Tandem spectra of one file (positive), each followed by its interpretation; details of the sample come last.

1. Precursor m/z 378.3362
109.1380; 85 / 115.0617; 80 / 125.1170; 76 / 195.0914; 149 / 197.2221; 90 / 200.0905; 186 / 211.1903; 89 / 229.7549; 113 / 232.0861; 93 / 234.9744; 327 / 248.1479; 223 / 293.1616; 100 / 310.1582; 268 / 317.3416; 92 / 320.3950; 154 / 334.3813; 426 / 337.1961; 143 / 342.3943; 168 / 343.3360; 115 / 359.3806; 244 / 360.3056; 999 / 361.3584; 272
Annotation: The ion is C22H45NNaO2+. This ion alone may not settle the call. Much of the strong signal is not assigned to this ion. Eluted at 32.9 min.

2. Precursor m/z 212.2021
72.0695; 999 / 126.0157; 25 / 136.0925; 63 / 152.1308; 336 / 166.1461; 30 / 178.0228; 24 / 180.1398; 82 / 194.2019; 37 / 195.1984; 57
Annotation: Tentative composition C13H26NO+. A better scan would help confirm this. Much of the strong signal is not assigned to this ion. Eluted at 32.9 min.

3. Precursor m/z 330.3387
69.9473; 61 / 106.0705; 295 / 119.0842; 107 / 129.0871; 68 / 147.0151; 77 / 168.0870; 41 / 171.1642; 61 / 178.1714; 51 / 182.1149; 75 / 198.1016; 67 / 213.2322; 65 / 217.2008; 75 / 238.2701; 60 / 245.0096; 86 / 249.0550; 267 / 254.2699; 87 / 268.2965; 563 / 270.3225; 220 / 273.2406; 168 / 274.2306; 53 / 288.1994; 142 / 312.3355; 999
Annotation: Tentative composition C20H44NO2+. Much of the strong signal is not assigned to this ion. Eluted at 32.9 min.

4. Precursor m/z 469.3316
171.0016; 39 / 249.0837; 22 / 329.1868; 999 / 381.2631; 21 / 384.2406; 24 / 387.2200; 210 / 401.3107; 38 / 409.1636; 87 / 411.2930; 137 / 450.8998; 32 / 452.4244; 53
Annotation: Tentative composition C28H46NaO4+. A better scan would help confirm this. Much of the strong signal is not assigned to this ion. Eluted at 33.0 min.

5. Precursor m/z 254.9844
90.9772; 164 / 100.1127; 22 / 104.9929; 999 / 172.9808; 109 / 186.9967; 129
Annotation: Likely salt cluster ion: C5H7O6Na4+. (p = 0.97). Eluted at 33.0 min.

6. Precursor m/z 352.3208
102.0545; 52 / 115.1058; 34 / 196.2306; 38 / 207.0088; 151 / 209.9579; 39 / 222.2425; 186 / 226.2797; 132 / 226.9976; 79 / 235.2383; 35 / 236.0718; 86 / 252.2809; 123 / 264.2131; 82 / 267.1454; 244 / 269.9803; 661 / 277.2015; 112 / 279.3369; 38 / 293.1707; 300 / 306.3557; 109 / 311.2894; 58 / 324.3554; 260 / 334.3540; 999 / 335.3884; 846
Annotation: Tentative composition C20H43NNaO2+. This ion alone may not settle the call. Much of the strong signal is not assigned to this ion. Eluted at 33.0 min.

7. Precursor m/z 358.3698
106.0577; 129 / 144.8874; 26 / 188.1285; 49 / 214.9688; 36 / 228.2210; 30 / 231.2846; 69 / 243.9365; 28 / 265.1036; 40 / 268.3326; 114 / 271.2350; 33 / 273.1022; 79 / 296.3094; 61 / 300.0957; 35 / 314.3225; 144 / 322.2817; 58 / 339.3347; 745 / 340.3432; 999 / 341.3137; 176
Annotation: Tentative composition C22H48NO2+. Much of the strong signal is not assigned to this ion. Eluted at 33.0 min.

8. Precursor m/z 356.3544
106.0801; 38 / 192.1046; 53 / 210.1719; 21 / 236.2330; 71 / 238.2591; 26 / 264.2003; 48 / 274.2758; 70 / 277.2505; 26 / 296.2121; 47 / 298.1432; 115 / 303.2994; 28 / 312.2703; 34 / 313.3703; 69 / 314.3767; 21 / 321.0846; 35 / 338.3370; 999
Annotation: Tentative composition C22H46NO2+. Much of the strong signal is not assigned to this ion. Eluted at 33.1 min.

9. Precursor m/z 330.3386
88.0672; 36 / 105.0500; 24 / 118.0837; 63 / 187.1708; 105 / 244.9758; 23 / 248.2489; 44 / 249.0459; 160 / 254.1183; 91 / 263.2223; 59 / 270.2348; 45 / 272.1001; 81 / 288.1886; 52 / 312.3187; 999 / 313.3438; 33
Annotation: Tentative composition C20H44NO2+. Much of the strong signal is not assigned to this ion. Eluted at 33.1 min.

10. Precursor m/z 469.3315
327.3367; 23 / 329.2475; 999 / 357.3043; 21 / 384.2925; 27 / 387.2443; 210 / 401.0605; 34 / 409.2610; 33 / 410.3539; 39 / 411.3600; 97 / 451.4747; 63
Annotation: Tentative composition C28H46NaO4+. A better scan would help confirm this. (p = 0.84). Eluted at 33.1 min.
Peak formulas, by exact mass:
  329.2475 = C20H34NaO2+

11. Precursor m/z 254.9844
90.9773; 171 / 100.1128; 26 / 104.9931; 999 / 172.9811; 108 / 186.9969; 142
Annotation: Likely salt cluster ion: C5H7O6Na4+. (p = 0.97). Eluted at 33.1 min.

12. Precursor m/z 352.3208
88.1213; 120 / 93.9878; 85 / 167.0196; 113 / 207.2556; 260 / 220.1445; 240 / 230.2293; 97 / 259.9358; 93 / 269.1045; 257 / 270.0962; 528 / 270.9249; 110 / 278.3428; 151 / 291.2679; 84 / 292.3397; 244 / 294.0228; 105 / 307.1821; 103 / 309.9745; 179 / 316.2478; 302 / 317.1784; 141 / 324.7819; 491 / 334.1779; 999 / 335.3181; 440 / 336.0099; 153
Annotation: Tentative composition C20H43NNaO2+. This ion alone may not settle the call. Much of the strong signal is not assigned to this ion. Eluted at 33.1 min.

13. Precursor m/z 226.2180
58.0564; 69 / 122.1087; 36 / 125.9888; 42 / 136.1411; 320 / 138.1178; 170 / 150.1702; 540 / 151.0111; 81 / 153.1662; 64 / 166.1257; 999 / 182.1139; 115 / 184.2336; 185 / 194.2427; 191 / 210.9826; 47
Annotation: Tentative composition C14H28NO+. A better scan would help confirm this. Much of the strong signal is not assigned to this ion. Eluted at 33.1 min.

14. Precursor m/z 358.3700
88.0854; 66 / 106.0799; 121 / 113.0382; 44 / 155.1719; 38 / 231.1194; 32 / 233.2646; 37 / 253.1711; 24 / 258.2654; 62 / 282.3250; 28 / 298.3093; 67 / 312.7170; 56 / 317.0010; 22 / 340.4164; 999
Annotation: Tentative composition C22H48NO2+. Much of the strong signal is not assigned to this ion. Eluted at 33.2 min.

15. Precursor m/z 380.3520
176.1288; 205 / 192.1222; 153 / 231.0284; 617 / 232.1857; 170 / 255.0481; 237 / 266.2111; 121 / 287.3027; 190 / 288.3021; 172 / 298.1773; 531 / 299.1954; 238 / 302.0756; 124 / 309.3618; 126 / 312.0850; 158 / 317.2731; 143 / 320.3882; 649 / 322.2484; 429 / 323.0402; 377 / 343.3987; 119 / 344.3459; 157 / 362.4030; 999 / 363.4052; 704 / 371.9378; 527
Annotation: The ion is C22H47NNaO2+. This ion alone may not settle the call. Much of the strong signal is not assigned to this ion. Eluted at 33.2 min.

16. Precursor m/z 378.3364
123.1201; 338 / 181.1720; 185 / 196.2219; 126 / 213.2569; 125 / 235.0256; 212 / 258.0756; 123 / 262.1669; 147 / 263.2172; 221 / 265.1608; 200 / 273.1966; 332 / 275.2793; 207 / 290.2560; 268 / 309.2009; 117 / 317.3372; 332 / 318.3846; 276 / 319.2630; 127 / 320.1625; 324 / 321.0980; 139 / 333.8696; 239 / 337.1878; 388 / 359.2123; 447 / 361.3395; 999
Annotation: The ion is C22H45NNaO2+. This ion alone may not settle the call. Much of the strong signal is not assigned to this ion. Eluted at 33.2 min.

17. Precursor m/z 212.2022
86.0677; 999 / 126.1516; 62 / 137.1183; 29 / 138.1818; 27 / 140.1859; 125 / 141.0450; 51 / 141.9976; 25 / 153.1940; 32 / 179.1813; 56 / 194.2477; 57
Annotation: Tentative composition C13H26NO+. A better scan would help confirm this. Much of the strong signal is not assigned to this ion. Eluted at 33.2 min.

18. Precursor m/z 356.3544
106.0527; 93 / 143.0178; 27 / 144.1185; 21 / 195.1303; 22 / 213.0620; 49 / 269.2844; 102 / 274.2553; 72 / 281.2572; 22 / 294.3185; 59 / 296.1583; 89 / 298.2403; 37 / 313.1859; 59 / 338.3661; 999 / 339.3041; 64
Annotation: The ion is C22H46NO2+. Much of the strong signal is not assigned to this ion. Eluted at 33.3 min.

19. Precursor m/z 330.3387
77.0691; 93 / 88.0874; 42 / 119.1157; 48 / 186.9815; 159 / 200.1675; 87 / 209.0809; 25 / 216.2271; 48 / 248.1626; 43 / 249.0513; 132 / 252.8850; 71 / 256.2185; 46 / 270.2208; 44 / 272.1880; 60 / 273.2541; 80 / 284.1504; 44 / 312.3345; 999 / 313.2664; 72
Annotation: Tentative composition C20H44NO2+. A better scan would help confirm this. Much of the strong signal is not assigned to this ion. Eluted at 33.3 min.

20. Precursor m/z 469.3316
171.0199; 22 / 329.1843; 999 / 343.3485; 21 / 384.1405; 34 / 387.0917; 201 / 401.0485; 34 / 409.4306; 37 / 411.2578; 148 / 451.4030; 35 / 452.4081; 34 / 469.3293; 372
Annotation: Tentative composition C28H46NaO4+. A better scan would help confirm this. Much of the strong signal is not assigned to this ion. Eluted at 33.3 min.

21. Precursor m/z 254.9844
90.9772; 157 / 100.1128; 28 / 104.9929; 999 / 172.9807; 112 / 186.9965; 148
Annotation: Likely salt cluster ion: C5H7O6Na4+. (p = 0.97). Eluted at 33.3 min.

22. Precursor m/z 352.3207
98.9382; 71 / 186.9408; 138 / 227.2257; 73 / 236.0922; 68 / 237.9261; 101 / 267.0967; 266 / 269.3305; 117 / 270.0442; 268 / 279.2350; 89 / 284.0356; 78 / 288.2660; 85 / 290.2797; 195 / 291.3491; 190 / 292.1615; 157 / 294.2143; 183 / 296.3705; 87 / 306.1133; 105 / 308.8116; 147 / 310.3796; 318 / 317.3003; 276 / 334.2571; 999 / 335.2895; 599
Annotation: Tentative composition C20H43NNaO2+. This ion alone may not settle the call. Much of the strong signal is not assigned to this ion. Eluted at 33.3 min.

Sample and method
Organism or sample type: Homo sapiens
Acquired on: LTQ Orbitrap Velos
Study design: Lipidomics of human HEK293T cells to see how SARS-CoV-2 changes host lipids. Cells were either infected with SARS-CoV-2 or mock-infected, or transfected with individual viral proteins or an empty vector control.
This injection: treatment: viral protein NSP4 plasmid; strain: HEK293T; material: cells; time: 48 h
Project: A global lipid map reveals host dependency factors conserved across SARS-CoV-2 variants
